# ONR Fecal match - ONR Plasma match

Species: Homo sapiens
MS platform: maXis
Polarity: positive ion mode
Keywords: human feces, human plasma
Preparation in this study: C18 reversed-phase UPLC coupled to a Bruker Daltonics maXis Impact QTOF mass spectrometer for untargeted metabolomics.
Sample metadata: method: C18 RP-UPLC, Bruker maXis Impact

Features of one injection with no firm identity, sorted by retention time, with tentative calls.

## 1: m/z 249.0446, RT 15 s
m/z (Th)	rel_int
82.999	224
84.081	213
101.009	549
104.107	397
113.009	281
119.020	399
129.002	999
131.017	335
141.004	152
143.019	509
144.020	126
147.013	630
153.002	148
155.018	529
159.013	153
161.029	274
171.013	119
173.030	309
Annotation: No formula scored well. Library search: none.

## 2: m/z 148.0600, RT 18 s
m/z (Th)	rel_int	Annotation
82.065	155
84.046	999	C4H6NO+ loss of CH2O2 + H2O
84.082	53
85.028	79	C4H5O2+ loss of CH5NO2
85.066	50
109.051	65	C3H9O4+ loss of C2HN
110.977	60
133.050	48
146.118	67
Annotation: Likely glutamic acid, NC(CCC(=O)O)C(=O)O (C5H9NO4, [M+H]+). Likely class: Carboxylic acids and derivatives.
Possible structures for C5H9NO4 [M+H]+ (probability): glutamic acid, NC(CCC(=O)O)C(=O)O, p=82% | none of these, p=18%

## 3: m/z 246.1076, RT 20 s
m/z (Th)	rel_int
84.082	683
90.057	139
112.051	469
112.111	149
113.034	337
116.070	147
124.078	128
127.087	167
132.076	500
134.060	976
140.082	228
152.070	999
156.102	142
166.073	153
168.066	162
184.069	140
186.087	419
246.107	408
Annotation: Neutral losses: C2H4O2 to 186.087. Formula candidates: C9H16N3O5+, score 0.70. Top candidate: [M+H]+ of C9H15N3O5. Assuming C9H16N3O5+: main product ions: 186.087 C7H12N3O3+, 168.066 C8H10NO3+, 166.073 C5H12NO5+, 156.102 C8H14NO2+, 152.070 C8H10NO2+, 140.082 C6H10N3O+, 134.060 C8H8NO+, 132.076 C4H10N3O2+, 127.087 C6H11N2O+, 124.078 C7H10NO+, 116.070 C5H10NO2+, 113.034 C4H5N2O2+, 112.111 C7H14N+, 112.051 C4H6N3O+, 90.057 C3H8NO2+, 84.082 C5H10N+. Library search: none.
